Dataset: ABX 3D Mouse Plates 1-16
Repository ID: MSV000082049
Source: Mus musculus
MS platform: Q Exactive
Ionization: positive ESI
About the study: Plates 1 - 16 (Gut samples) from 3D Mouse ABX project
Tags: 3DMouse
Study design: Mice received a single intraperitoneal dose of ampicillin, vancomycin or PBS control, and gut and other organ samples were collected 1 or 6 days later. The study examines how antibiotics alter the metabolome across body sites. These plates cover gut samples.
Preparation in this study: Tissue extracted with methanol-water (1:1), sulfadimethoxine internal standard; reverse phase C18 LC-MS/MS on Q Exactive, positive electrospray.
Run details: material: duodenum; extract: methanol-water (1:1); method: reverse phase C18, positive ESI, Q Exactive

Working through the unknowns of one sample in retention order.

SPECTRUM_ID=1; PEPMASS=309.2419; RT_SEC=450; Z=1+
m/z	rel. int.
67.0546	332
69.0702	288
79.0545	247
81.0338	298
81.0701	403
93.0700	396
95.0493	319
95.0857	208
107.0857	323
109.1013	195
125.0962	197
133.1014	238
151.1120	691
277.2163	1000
Likely the lipid FA 18:3;O methyl ester (C19H32O3, [M+H]+).
Peak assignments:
  277.2163 C18H29O2+ loss of CH4O
  151.1120 C10H15O+ loss of C9H18O2
  133.1014 C10H13+ loss of C9H20O3
  125.0962 C8H13O+ loss of C11H20O2
  109.1013 C8H13+
  107.0857 C8H11+
  95.0857 C7H11+
  95.0493 C6H7O+
  93.0700 C7H9+
  81.0701 C6H9+
  81.0338 C5H5O+
  79.0545 C6H7+
  69.0702 C5H9+
  67.0546 C5H7+

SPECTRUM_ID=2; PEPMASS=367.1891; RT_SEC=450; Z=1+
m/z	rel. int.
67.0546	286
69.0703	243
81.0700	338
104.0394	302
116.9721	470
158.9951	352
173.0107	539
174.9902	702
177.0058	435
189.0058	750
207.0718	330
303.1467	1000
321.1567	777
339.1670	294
Low-mass fragments fit 81.0700 C6H9+, 69.0703 C5H9+, 67.0546 C5H7+.

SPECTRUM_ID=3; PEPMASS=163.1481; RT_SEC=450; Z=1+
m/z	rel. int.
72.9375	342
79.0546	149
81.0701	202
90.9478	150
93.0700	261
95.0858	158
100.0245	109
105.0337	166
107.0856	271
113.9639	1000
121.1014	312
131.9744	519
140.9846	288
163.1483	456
Tentative composition C12H19+. Much of the strong signal is not assigned to this ion.

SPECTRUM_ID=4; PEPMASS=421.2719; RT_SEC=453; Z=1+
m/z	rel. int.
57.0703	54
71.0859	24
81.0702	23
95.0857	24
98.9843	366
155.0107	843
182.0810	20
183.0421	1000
Tentative composition C21H42O6P+.
Peak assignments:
  183.0421 C5H12O5P+
  155.0107 C3H8O5P+
  98.9843 H4O4P+
  57.0703 C4H9+

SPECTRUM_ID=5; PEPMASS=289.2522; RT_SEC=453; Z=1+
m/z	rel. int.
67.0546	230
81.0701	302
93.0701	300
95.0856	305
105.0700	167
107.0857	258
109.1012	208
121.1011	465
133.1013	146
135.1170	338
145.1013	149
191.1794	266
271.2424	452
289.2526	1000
Ion C20H33O+, likely [M+H-H2O]+ of C20H34O2; structure open. Likely class: Fatty Acyls.
Peak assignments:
  289.2526 precursor
  271.2424 C20H31+ loss of H2O
  191.1794 C14H23+ loss of C6H10O
  145.1013 C11H13+ loss of C9H20O
  135.1170 C10H15+ loss of C10H18O
  133.1013 C10H13+ loss of C10H20O
  121.1011 C9H13+ loss of C11H20O
  109.1012 C8H13+ loss of C12H20O
  107.0857 C8H11+ loss of C12H22O
  105.0700 C8H9+ loss of C12H24O
  95.0856 C7H11+ loss of C13H22O
  93.0701 C7H9+ loss of C13H24O
  81.0701 C6H9+
  67.0546 C5H7+

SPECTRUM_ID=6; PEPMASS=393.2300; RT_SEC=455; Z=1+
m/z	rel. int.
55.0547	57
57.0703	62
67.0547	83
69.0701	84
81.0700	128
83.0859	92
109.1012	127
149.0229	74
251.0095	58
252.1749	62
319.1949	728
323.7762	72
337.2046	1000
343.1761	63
Low-mass fragments fit 109.1012 C8H13+, 83.0859 C6H11+, 81.0700 C6H9+, 69.0701 C5H9+, 67.0547 C5H7+, 57.0703 C4H9+, 55.0547 C4H7+. Formula candidates: C19H37O6S+ (score 0.14, explains 81%).

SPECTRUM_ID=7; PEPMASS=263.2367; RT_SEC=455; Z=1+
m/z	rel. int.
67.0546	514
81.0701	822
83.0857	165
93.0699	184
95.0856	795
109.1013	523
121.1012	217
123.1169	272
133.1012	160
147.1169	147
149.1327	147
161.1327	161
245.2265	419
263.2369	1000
The ion is C18H31O+. Likely class: Fatty Acyls.
Peak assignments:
  263.2369 precursor
  245.2265 C18H29+ loss of H2O
  161.1327 C12H17+ loss of C6H14O
  149.1327 C11H17+ loss of C7H14O
  147.1169 C11H15+ loss of C7H16O
  133.1012 C10H13+ loss of C8H18O
  123.1169 C9H15+ loss of C9H16O
  121.1012 C9H13+ loss of C9H18O
  109.1013 C8H13+ loss of C10H18O
  95.0856 C7H11+ loss of C11H20O
  93.0699 C7H9+ loss of C11H22O
  83.0857 C6H11+ loss of C12H20O
  81.0701 C6H9+ loss of C12H22O
  67.0546 C5H7+ loss of C13H24O

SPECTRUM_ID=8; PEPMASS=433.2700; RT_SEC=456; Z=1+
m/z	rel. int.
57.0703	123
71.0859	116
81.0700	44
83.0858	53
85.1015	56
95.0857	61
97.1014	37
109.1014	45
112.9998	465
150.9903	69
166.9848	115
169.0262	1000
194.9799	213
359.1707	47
Tentative composition C20H43NaO6P+. Another ion of the same compound would help confirm this.

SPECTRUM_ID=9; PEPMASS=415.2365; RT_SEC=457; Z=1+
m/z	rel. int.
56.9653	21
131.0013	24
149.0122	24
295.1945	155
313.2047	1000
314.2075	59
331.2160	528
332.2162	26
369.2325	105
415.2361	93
Mass differences fit CH2O2 to 369.2325. Formula candidates: C19H35N4O4S+ (score 0.20, explains 80%).

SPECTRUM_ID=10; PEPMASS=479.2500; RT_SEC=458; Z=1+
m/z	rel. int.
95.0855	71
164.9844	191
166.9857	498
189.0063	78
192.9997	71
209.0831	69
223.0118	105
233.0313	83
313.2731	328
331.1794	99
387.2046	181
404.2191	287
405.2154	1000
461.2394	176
Mass differences fit H2O to 461.2394, C2H5NO2 to 404.2191. Low-mass fragments fit 95.0855 C7H11+.

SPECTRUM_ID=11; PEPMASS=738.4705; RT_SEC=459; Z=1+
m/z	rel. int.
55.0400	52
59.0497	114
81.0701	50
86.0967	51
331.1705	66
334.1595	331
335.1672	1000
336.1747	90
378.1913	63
Low-mass fragments fit 86.0967 C5H12N+, 81.0701 C6H9+, 59.0497 C3H7O+. Formula candidates: C40H69NO9P+ (score 0.36, explains 93%).

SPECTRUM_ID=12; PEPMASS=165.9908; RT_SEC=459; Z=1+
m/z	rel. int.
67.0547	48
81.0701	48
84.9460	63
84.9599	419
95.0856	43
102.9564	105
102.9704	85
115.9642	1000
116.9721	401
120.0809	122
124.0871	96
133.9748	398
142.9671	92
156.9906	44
Likely inorganic or metal-containing ion.

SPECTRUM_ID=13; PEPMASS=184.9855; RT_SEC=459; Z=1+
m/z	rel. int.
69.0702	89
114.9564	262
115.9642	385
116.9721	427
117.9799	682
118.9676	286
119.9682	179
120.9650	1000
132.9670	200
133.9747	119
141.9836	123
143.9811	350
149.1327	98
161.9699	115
Likely inorganic or metal-containing ion. This scan alone may not settle the call.

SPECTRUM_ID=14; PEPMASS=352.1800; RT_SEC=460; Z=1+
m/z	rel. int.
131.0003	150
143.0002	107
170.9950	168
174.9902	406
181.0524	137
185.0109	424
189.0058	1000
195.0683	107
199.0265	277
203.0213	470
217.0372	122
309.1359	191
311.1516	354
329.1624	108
Likely metal adduct ion.

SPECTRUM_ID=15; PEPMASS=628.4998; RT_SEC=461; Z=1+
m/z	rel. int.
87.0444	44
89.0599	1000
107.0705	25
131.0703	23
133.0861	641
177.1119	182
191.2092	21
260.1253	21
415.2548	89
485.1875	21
Tentatively CCCCCCCCCCCCCCOCCOCCOCCOCCOCCOCCOCCOCCOCCO or a related isomer (C32H66O10, [M+NH4]+).
Peak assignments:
  415.2548 C18H39O10+
  177.1119 C8H17O4+
  133.0861 C6H13O3+
  89.0599 C4H9O2+
  87.0444 C4H7O2+
Ranked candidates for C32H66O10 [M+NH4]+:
  66% CCCCCCCCCCCCCCOCCOCCOCCOCCOCCOCCOCCOCCOCCO
  34% none of these

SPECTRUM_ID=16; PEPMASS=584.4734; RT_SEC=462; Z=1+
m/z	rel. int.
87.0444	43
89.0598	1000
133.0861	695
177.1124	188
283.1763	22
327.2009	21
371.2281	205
Tentatively CCCCCCCCCCCCCCOCCOCCOCCOCCOCCOCCOCCOCCO or a related isomer (C30H62O9, [M+NH4]+). Likely class: Organooxygen compounds.
Peak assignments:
  371.2281 C16H35O9+
  177.1124 C8H17O4+
  133.0861 C6H13O3+
  89.0598 C4H9O2+
  87.0444 C4H7O2+
Ranked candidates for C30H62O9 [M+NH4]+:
  60% CCCCCCCCCCCCCCOCCOCCOCCOCCOCCOCCOCCOCCO
  40% none of these

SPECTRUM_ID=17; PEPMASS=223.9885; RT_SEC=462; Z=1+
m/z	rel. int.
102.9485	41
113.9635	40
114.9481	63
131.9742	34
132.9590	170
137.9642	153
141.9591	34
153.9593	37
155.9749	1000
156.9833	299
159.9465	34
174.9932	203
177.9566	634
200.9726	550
Likely inorganic or metal-containing ion.

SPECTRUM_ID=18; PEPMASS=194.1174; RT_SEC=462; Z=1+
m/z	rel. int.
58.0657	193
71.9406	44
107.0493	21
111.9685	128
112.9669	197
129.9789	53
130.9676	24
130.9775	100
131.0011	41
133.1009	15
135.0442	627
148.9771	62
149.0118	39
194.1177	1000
Ion C11H16NO2+, likely [M]+ of C11H16NO2; structure open.
Peak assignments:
  194.1177 precursor
  135.0442 C8H7O2+ loss of C3H9N
  58.0657 C3H8N+ loss of C8H8O2
Ranked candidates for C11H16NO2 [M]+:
  51% (4-carboxyphenyl)methyl-trimethylazanium, C[N+](C)(C)Cc1ccc(C(=O)O)cc1
  49% none of these

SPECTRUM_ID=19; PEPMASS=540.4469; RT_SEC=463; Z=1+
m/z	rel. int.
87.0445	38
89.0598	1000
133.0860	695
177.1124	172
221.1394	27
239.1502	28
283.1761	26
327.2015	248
Tentatively CCCCCCCCCCCCCCOCCOCCOCCOCCOCCOCCOCCO or a related isomer (C28H58O8, [M+NH4]+).
Peak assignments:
  327.2015 C14H31O8+
Ranked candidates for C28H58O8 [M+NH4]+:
  61% CCCCCCCCCCCCCCOCCOCCOCCOCCOCCOCCOCCO
  39% none of these

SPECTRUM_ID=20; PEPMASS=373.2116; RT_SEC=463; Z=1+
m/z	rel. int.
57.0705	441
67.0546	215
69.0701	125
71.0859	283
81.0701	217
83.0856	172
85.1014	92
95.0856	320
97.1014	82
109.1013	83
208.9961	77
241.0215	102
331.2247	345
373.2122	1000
Low-mass fragments fit 109.1013 C8H13+, 97.1014 C7H13+, 95.0856 C7H11+, 85.1014 C6H13+, 83.0856 C6H11+, 81.0701 C6H9+, 71.0859 C5H11+, 69.0701 C5H9+, 67.0546 C5H7+, 57.0705 C4H9+.

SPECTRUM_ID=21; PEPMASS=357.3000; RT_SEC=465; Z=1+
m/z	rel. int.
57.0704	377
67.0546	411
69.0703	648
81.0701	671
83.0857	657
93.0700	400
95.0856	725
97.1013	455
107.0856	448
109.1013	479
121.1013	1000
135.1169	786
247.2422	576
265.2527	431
A weak lead: MG 18:1, C21H40O4, [M+H]+.
Peak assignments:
  265.2527 C18H33O+ loss of C3H8O3
  247.2422 C18H31+ loss of C3H10O4
  135.1169 C10H15+
  121.1013 C9H13+
  109.1013 C8H13+
  107.0856 C8H11+
  97.1013 C7H13+
  95.0856 C7H11+
  93.0700 C7H9+
  83.0857 C6H11+
  81.0701 C6H9+
  69.0703 C5H9+
  67.0546 C5H7+
  57.0704 C4H9+

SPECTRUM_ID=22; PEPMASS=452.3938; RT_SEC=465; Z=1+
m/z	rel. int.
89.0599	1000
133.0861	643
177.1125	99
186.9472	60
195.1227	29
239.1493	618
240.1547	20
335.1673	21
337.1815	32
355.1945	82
Likely CCCCCCCCCCCCCCOCCOCCOCCOCCOCCO or a close isomer (C24H50O6, [M+NH4]+).
Peak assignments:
  239.1493 C10H23O6+
Ranked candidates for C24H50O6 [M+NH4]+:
  74% CCCCCCCCCCCCCCOCCOCCOCCOCCOCCO
  26% none of these

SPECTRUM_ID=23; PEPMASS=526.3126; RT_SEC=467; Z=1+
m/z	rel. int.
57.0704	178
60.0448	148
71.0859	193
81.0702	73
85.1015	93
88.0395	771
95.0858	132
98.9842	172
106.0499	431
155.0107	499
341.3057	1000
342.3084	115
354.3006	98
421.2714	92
A weak lead: LPS 18:0, C24H48NO9P, [M+H]+.
Peak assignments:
  421.2714 C21H42O6P+ loss of C3H7NO3
  354.3006 C21H40NO3+ loss of C3H9O6P
  341.3057 C21H41O3+ loss of C3H8NO6P
  155.0107 C3H8O5P+
  106.0499 C3H8NO3+
  98.9842 H4O4P+
  95.0858 C7H11+
  88.0395 C3H6NO2+
  85.1015 C6H13+
  81.0702 C6H9+
  71.0859 C5H11+
  60.0448 C2H6NO+
  57.0704 C4H9+

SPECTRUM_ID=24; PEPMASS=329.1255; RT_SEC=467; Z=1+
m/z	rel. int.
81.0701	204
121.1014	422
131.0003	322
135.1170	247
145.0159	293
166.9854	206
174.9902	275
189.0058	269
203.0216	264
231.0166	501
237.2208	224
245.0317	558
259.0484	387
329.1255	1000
Low-mass fragments fit 135.1170 C10H15+, 121.1014 C9H13+, 81.0701 C6H9+.

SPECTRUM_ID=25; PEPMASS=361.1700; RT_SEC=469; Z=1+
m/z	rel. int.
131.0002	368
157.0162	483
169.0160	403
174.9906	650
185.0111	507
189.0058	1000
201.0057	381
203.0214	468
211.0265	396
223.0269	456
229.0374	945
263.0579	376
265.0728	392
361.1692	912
Probably not a sample metabolite as such: nickel adduct ion, NiC17H35O2S+.

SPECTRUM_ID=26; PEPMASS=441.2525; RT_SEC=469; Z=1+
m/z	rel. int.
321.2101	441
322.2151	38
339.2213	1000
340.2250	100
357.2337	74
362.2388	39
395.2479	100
Mass differences fit CH2O2 to 395.2479. Formula candidates: C20H43O6P2+ (score 0.41, explains 87%); C21H37N4O4S+ (score 0.27, explains 90%).

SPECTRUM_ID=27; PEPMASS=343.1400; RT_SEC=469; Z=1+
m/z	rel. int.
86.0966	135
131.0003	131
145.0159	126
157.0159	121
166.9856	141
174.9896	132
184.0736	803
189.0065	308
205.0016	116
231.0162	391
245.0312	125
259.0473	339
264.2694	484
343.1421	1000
Low-mass fragments fit 86.0966 C5H12N+.

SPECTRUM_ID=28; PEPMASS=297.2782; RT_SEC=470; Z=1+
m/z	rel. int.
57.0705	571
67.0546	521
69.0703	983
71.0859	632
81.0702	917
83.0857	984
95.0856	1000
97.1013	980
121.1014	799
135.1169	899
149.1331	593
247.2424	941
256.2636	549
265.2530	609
A weak lead: FA 18:1 methyl ester, C19H36O2, [M+H]+.
Peak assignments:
  265.2530 C18H33O+ loss of CH4O
  247.2424 C18H31+ loss of CH6O2
  149.1331 C11H17+ loss of C8H20O2
  135.1169 C10H15+ loss of C9H22O2
  121.1014 C9H13+ loss of C10H24O2
  97.1013 C7H13+
  95.0856 C7H11+
  83.0857 C6H11+
  81.0702 C6H9+
  71.0859 C5H11+
  69.0703 C5H9+
  67.0546 C5H7+
  57.0705 C4H9+

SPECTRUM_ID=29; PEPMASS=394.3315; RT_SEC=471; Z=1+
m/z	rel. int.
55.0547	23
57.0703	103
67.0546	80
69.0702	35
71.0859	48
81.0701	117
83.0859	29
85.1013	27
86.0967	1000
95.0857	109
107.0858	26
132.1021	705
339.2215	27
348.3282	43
A weak lead: FA 18:2 amide of leucine, C24H43NO3, [M+H]+.
Peak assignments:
  348.3282 C23H42NO+ loss of CH2O2
  132.1021 C6H14NO2+
  95.0857 C7H11+
  86.0967 C5H12N+
  81.0701 C6H9+
  71.0859 C5H11+
  67.0546 C5H7+
  57.0703 C4H9+
